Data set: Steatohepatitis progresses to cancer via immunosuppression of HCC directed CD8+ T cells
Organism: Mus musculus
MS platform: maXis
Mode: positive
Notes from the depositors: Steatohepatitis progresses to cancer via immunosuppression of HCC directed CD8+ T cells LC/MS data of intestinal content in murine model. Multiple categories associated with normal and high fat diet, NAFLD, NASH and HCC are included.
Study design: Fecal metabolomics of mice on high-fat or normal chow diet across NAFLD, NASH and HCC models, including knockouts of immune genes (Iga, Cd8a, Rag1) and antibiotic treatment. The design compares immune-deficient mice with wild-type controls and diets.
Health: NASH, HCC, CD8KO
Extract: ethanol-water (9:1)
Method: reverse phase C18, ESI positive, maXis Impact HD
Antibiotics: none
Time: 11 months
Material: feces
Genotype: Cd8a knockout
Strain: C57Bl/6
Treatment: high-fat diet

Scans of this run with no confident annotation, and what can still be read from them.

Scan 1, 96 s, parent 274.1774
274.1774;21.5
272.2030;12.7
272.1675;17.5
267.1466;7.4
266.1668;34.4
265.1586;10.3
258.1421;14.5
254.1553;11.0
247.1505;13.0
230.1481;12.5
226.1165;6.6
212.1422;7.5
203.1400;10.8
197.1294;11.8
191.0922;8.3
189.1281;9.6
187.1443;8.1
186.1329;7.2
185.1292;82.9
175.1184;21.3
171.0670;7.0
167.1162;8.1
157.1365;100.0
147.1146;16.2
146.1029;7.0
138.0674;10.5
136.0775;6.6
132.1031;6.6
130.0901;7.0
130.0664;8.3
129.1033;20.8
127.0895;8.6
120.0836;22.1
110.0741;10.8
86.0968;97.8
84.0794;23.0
Ion C12H24N3O4+, likely [M+H]+ of C12H23N3O4; structure open. (p = 0.85).
Peak assignments: 274.1774 = precursor; 203.1400 = C9H19N2O3+ loss of C3H5NO; 197.1294 = C10H17N2O2+ loss of C2H7NO2; 187.1443 = C9H19N2O2+ loss of C3H5NO2; 185.1292 = C9H17N2O2+ loss of C3H7NO2; 171.0670 = C8H11O4+; 147.1146 = C6H15N2O2+; 138.0674 = C6H8N3O+; 136.0775 = C8H10NO+; 132.1031 = C6H14NO2+; 130.0664 = C9H8N+; 129.1033 = C6H13N2O+; 86.0968 = C5H12N+; 84.0794 = C5H10N+

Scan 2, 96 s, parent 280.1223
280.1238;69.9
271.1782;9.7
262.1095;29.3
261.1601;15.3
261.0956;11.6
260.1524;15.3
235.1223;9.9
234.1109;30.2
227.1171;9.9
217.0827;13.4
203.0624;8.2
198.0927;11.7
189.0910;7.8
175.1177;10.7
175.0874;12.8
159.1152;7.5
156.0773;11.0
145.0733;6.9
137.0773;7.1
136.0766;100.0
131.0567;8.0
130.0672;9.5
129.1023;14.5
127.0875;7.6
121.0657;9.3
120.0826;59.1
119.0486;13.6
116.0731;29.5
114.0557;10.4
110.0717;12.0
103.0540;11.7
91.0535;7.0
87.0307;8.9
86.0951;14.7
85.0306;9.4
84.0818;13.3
Small ions: 116.0731 C5H10NO2+, 86.0951 C5H12N+, 85.0306 C4H5O2+, 84.0818 C5H10N+. No confident formula. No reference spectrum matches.

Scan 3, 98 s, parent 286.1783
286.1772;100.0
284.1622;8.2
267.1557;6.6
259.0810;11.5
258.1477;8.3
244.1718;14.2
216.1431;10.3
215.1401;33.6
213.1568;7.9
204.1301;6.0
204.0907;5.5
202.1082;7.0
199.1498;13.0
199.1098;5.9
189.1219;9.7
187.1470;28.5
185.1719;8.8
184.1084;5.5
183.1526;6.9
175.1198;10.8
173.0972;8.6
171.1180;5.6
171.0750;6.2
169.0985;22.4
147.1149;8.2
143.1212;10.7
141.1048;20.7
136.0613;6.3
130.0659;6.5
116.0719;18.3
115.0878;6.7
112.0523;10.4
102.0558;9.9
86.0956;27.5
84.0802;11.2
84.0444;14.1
[M+H]+ of C13H23N3O4; a weak lead is Ala-Pro-Val, CC(N)C(=O)N1CCCC1C(=O)NC(C(=O)O)C(C)C or something close to it. A better scan would help confirm this. (p = 0.54).
Peak assignments: 286.1772 = precursor; 258.1477 = C11H20N3O4+ loss of C2H4; 215.1401 = C10H19N2O3+ loss of C3H5NO; 202.1082 = C9H16NO4+ loss of C4H8N2; 199.1098 = C9H15N2O3+ loss of C4H9NO; 187.1470 = C9H19N2O2+ loss of C4H5NO2; 184.1084 = C8H14N3O2+; 173.0972 = C12H13O+; 169.0985 = C8H13N2O2+; 147.1149 = C6H15N2O2+; 141.1048 = C7H13N2O+; 136.0613 = C4H10NO4+; 130.0659 = C9H8N+; 116.0719 = C5H10NO2+; 115.0878 = C5H11N2O+; 112.0523 = C4H6N3O+; 102.0558 = C4H8NO2+; 86.0956 = C5H12N+; 84.0802 = C5H10N+; 84.0444 = C4H6NO+
Structure candidates for C13H23N3O4 [M+H]+, most likely first: Ala-Pro-Val, CC(N)C(=O)N1CCCC1C(=O)NC(C(=O)O)C(C)C: 0.54; none of these: 0.46

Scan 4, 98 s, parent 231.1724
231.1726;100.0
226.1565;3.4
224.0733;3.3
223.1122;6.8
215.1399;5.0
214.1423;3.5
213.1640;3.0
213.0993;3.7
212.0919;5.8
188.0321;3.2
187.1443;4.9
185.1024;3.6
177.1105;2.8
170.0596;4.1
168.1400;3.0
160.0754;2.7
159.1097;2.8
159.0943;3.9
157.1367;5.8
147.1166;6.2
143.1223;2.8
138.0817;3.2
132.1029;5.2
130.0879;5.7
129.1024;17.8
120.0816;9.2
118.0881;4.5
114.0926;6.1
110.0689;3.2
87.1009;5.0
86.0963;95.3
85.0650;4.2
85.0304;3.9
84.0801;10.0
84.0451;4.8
Ion C11H23N2O3+, likely [M+H]+ of C11H22N2O3; structure open. (p = 0.94).
Peak assignments: 231.1726 = precursor; 215.1399 = C10H19N2O3+ loss of CH4; 187.1443 = C9H19N2O2+ loss of C2H4O; 132.1029 = C6H14NO2+ loss of C5H9NO; 130.0879 = C6H12NO2+; 129.1024 = C6H13N2O+; 120.0816 = C8H10N+; 118.0881 = C5H12NO2+; 114.0926 = C6H12NO+; 86.0963 = C5H12N+; 85.0650 = C5H9O+; 85.0304 = C4H5O2+; 84.0801 = C5H10N+; 84.0451 = C4H6NO+
Structure candidates for C11H22N2O3 [M+H]+, most likely first: CCCCNCC(=O)NC(C(=O)O)C(C)C: 0.06; Leucylvaline, CC(C)CC(N)C(=O)NC(C(=O)O)C(C)C: 0.04; none of these: 0.90

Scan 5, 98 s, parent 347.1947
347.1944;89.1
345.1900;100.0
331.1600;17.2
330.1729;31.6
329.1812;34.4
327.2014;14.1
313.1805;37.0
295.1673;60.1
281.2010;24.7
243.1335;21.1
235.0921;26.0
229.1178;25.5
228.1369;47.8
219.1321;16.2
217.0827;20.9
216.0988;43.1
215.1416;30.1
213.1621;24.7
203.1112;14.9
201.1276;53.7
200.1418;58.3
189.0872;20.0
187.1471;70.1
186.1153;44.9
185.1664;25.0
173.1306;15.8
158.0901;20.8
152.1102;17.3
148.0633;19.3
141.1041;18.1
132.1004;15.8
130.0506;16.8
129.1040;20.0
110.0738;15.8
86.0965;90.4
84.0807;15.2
Ion C14H27N4O6+, likely [M+H]+ of C14H26N4O6; structure open. Class: Polypeptides. A better scan would help confirm this. (p = 0.89).
Peak assignments: 331.1600 = C13H23N4O6+ loss of CH4; 329.1812 = C14H25N4O5+ loss of H2O; 235.0921 = C8H15N2O6+; 228.1369 = C10H18N3O3+; 217.0827 = C8H13N2O5+; 216.0988 = C8H14N3O4+; 215.1416 = C10H19N2O3+; 213.1621 = C11H21N2O2+; 189.0872 = C7H13N2O4+; 186.1153 = C9H16NO3+; 185.1664 = C10H21N2O+; 173.1306 = C8H17N2O2+; 141.1041 = C7H13N2O+; 130.0506 = C5H8NO3+; 129.1040 = C6H13N2O+; 86.0965 = C5H12N+; 84.0807 = C5H10N+

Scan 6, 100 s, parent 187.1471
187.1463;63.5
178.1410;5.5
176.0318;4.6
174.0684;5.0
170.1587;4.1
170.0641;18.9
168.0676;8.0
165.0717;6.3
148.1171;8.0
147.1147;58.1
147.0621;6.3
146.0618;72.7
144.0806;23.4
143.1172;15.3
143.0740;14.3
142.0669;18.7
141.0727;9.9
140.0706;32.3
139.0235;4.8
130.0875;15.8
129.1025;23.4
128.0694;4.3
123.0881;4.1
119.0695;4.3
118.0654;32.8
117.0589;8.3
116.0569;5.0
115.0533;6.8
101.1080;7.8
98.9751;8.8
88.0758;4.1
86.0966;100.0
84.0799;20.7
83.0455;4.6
Ion C9H19N2O2+, likely [M+H]+ of C9H18N2O2; structure open. (p = 0.83).
Peak assignments: 187.1463 = precursor; 147.1147 = C6H15N2O2+ loss of C3H4; 143.1172 = C7H15N2O+ loss of C2H4O; 130.0875 = C6H12NO2+ loss of C3H7N; 129.1025 = C6H13N2O+ loss of C3H6O; 101.1080 = C5H13N2+ loss of C4H6O2; 88.0758 = C4H10NO+ loss of C5H9NO; 86.0966 = C5H12N+; 84.0799 = C5H10N+

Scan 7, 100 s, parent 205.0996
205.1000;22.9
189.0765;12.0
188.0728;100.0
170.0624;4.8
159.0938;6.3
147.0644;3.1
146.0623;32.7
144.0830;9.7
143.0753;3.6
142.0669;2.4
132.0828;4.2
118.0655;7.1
[M+H]+ of C11H12N2O2, probably Tryptophan, NC(Cc1c[nH]c2ccccc12)C(=O)O. Class: Indoles and derivatives. (p = 0.84).
Peak assignments: 205.1000 = precursor; 188.0728 = C11H10NO2+ loss of NH3; 170.0624 = C11H8NO+ loss of H2O + NH3; 159.0938 = C10H11N2+ tryptophan immonium; 146.0623 = C9H8NO+ loss of C2H5NO; 144.0830 = C10H10N+ loss of CH3NO2; 132.0828 = C9H10N+ from *Cc1c[nH]c2ccccc12; 118.0655 = C8H8N+ from *c1c[nH]c2ccccc12
Structure candidates for C11H12N2O2 [M+H]+, most likely first: Tryptophan, NC(Cc1c[nH]c2ccccc12)C(=O)O: 0.84; none of these: 0.16

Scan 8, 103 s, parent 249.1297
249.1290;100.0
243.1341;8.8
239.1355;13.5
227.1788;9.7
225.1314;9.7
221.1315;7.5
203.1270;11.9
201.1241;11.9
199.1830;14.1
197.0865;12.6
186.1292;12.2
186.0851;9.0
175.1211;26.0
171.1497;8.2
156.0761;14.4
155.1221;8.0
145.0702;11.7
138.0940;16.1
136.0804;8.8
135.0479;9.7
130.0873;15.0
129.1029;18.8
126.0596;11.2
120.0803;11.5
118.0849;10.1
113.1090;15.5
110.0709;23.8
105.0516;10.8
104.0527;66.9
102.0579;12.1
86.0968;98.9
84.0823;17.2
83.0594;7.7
[M+H]+ of C10H20N2O3S; a weak lead is met-val, CSCCC(N)C(=O)NC(C(=O)O)C(C)C or something close to it. Class: Carboxylic acids and derivatives. A better scan would help confirm this. (p = 0.57).
Peak assignments: 249.1290 = precursor; 221.1315 = C9H21N2O2S+ loss of CO; 201.1241 = C9H17N2O3+ loss of CH4S; 171.1497 = C9H19N2O+ loss of CH2O2S; 145.0702 = C7H13OS+; 138.0940 = C8H12NO+; 136.0804 = C5H14NOS+; 135.0479 = C5H11O2S+; 130.0873 = C6H12NO2+; 129.1029 = C6H13N2O+; 120.0803 = C8H10N+; 113.1090 = C6H13N2+; 104.0527 = C4H10NS+; 86.0968 = C5H12N+; 84.0823 = C5H10N+; 83.0594 = C4H7N2+
Structure candidates for C10H20N2O3S [M+H]+, most likely first: met-val, CSCCC(N)C(=O)NC(C(=O)O)C(C)C: 0.40; none of these: 0.60

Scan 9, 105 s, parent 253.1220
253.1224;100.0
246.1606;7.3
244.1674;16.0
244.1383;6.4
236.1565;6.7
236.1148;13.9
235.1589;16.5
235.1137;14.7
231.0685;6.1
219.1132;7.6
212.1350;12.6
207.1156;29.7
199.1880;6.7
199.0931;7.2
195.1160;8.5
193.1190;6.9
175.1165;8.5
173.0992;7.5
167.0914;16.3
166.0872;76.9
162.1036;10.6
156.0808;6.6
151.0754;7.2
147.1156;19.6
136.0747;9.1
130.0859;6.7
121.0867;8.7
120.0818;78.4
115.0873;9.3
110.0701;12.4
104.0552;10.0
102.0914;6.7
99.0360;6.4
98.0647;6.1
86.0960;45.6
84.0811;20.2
[M+H]+ of C12H16N2O4; probably Ser-phe, NC(CO)C(=O)NC(Cc1ccccc1)C(=O)O or a near isomer. Class: Carboxylic acids and derivatives. (p = 0.70).
Peak assignments: 253.1224 = precursor; 207.1156 = C11H15N2O2+ loss of CH2O2; 195.1160 = C10H15N2O2+ loss of C2H2O2; 166.0872 = C9H12NO2+ loss of C3H5NO2; 156.0808 = C11H10N+ loss of CH7NO4; 151.0754 = C9H11O2+; 136.0747 = C8H10NO+; 130.0859 = C6H12NO2+; 120.0818 = C8H10N+; 115.0873 = C5H11N2O+; 102.0914 = C5H12NO+; 86.0960 = C5H12N+; 84.0811 = C5H10N+
Structure candidates for C12H16N2O4 [M+H]+, most likely first: Ser-phe, NC(CO)C(=O)NC(Cc1ccccc1)C(=O)O: 0.70; none of these: 0.30

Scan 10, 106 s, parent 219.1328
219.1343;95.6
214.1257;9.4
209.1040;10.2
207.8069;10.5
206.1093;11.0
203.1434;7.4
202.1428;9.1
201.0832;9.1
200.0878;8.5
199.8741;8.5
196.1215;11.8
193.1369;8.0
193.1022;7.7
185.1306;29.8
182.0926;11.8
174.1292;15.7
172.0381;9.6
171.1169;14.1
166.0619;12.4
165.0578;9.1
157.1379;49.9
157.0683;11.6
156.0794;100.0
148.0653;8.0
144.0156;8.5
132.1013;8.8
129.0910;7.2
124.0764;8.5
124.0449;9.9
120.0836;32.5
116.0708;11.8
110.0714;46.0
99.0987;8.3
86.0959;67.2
Ion C9H19N2O4+, likely [M+H]+ of C9H18N2O4; structure open. A better scan would help confirm this. (p = 0.72).
Peak assignments: 219.1343 = precursor; 132.1013 = C6H14NO2+ loss of C3H5NO2; 129.0910 = C7H13O2+ loss of C2H6N2O2; 124.0764 = C7H10NO+ loss of C2H9NO3; 116.0708 = C5H10NO2+; 86.0959 = C5H12N+
Structure candidates for C9H18N2O4 [M+H]+, most likely first: Serylleucine, CC(C)CC(NC(=O)C(N)CO)C(=O)O: 0.11; CC(C)CC(NC(=O)C(O)CN)C(=O)O: 0.06; Ser-Ile, CCC(C)C(NC(=O)C(N)CO)C(=O)O: 0.03; none of these: 0.80

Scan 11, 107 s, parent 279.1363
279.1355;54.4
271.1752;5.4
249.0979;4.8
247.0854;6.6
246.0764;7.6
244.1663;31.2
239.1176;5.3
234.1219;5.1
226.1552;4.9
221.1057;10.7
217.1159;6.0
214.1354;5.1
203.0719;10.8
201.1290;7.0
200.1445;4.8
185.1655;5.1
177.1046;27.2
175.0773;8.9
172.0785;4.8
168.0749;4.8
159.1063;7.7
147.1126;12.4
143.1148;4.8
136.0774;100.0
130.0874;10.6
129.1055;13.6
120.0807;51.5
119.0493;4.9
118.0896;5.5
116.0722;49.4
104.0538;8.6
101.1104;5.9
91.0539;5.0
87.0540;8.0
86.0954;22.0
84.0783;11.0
Best ion formula, uncertain: C14H19N2O4+. Class: Carboxylic acids and derivatives. (p = 0.57).
Peak assignments: 279.1355 = precursor; 203.0719 = C12H11O3+ loss of C2H8N2O; 177.1046 = C10H13N2O+; 175.0773 = C11H11O2+; 172.0785 = C11H10NO+; 147.1126 = C6H15N2O2+; 136.0774 = C8H10NO+; 130.0874 = C6H12NO2+; 120.0807 = C8H10N+; 119.0493 = C8H7O+; 116.0722 = C5H10NO2+; 91.0539 = C7H7+; 87.0540 = C3H7N2O+; 86.0954 = C5H12N+

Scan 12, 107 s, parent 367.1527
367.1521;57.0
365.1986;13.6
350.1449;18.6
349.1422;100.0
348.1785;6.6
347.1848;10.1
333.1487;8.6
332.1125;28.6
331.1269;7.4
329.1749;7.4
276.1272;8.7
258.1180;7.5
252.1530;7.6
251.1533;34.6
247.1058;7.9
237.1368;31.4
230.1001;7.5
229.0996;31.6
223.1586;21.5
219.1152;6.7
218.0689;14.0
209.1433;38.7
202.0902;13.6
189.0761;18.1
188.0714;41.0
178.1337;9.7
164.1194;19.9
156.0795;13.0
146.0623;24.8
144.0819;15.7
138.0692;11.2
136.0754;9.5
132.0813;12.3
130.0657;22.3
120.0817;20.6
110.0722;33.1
[M+H]+ of C17H22N2O7; a weak lead is 1-beta-D-Glucopyranosyl-L-tryptophan, NC(Cc1cn(C2OC(CO)C(O)C(O)C2O)c2ccccc12)C(=O)O or something close to it. A better scan would help confirm this. (p = 0.64).
Peak assignments: 367.1521 = precursor; 349.1422 = C17H21N2O6+ loss of H2O; 332.1125 = C17H18NO6+ loss of H2O + NH3; 331.1269 = C17H19N2O5+ loss of 2 H2O; 276.1272 = C15H18NO4+ loss of C2H5NO3; 229.0996 = C13H13N2O2+; 219.1152 = C12H15N2O2+; 218.0689 = C8H12NO6+; 188.0714 = C11H10NO2+; 146.0623 = C9H8NO+; 144.0819 = C10H10N+; 136.0754 = C8H10NO+; 132.0813 = C9H10N+; 130.0657 = C9H8N+; 120.0817 = C8H10N+
Structure candidates for C17H22N2O7 [M+H]+, most likely first: 1-beta-D-Glucopyranosyl-L-tryptophan, NC(Cc1cn(C2OC(CO)C(O)C(O)C2O)c2ccccc12)C(=O)O: 0.15; Tryptophan 2-C-mannoside, NC(Cc1c(C2OC(CO)C(O)C(O)C2O)[nH]c2ccccc12)C(=O)O: 0.03; none of these: 0.82

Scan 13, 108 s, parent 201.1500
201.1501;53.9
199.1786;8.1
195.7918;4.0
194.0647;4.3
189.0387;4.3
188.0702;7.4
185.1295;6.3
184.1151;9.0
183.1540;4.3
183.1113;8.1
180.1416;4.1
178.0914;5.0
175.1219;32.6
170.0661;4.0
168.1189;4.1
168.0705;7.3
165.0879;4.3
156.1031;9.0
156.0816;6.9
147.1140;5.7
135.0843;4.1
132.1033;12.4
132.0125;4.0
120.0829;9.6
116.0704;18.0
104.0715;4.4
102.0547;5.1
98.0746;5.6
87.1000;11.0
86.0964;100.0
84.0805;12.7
No confident formula. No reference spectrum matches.

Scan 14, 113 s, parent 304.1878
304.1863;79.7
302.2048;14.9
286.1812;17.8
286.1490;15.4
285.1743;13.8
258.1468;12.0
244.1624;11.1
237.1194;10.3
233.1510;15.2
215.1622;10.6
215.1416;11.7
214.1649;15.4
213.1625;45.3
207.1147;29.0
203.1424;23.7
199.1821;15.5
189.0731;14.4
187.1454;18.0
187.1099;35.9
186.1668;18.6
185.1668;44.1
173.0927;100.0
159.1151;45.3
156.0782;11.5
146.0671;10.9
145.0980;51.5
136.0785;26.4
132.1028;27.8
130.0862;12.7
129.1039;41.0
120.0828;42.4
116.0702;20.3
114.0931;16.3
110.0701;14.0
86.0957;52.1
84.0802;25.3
Ion C13H26N3O5+, likely [M+H]+ of C13H25N3O5; structure open. (p = 0.89).
Peak assignments: 304.1863 = precursor; 286.1812 = C13H24N3O4+ loss of H2O; 258.1468 = C11H20N3O4+ loss of C2H6O; 233.1510 = C10H21N2O4+ loss of C3H5NO; 215.1416 = C10H19N2O3+ loss of C3H7NO2; 213.1625 = C11H21N2O2+ loss of C2H5NO3; 207.1147 = C11H15N2O2+ loss of C2H11NO3; 199.1821 = C11H23N2O+; 187.1454 = C9H19N2O2+; 187.1099 = C8H15N2O3+; 185.1668 = C10H21N2O+; 173.0927 = C7H13N2O3+; 159.1151 = C7H15N2O2+; 156.0782 = C6H10N3O2+; 145.0980 = C6H13N2O2+; 132.1028 = C6H14NO2+; 130.0862 = C6H12NO2+; 129.1039 = C6H13N2O+; 120.0828 = C8H10N+; 116.0702 = C5H10NO2+; 114.0931 = C6H12NO+; 110.0701 = C5H8N3+; 86.0957 = C5H12N+; 84.0802 = C5H10N+

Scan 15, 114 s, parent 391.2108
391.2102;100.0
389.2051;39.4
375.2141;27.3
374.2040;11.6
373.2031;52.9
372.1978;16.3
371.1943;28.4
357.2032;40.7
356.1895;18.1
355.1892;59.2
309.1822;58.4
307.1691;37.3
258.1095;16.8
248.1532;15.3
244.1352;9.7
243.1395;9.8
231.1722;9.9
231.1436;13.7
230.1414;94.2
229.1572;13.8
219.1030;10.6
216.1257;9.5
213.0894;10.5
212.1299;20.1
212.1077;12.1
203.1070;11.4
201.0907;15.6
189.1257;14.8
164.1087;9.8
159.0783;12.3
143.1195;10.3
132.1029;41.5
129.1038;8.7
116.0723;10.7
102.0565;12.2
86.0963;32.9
Ion C17H31N2O8+, likely [M+H]+ of C17H30N2O8; structure open. Class: Carboxylic acids and derivatives. (p = 0.76).
Peak assignments: 373.2031 = C17H29N2O7+ loss of H2O; 355.1892 = C17H27N2O6+ loss of 2 H2O; 309.1822 = C16H25N2O4+ loss of CH6O4; 307.1691 = C16H23N2O4+ loss of CH8O4; 244.1352 = C15H18NO2+; 243.1395 = C16H19O2+; 231.1722 = C11H23N2O3+; 230.1414 = C11H20NO4+; 229.1572 = C11H21N2O3+; 216.1257 = C10H18NO4+; 213.0894 = C9H13N2O4+; 212.1299 = C11H18NO3+; 212.1077 = C14H14NO+; 203.1070 = C13H15O2+; 201.0907 = C13H13O2+; 189.1257 = C8H17N2O3+; 164.1087 = C10H14NO+; 159.0783 = C6H11N2O3+; 143.1195 = C7H15N2O+; 132.1029 = C6H14NO2+; 129.1038 = C6H13N2O+; 116.0723 = C5H10NO2+; 102.0565 = C4H8NO2+; 86.0963 = C5H12N+

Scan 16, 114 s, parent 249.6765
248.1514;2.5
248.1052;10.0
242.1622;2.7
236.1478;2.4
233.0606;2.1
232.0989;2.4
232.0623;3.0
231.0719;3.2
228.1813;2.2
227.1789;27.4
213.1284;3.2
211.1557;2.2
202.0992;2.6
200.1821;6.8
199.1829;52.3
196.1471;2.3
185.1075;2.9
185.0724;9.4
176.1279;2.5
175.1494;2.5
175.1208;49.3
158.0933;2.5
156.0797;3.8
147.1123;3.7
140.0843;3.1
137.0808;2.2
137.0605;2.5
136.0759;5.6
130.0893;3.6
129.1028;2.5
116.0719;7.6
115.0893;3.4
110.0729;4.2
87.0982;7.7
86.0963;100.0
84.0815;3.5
No confident formula. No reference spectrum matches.
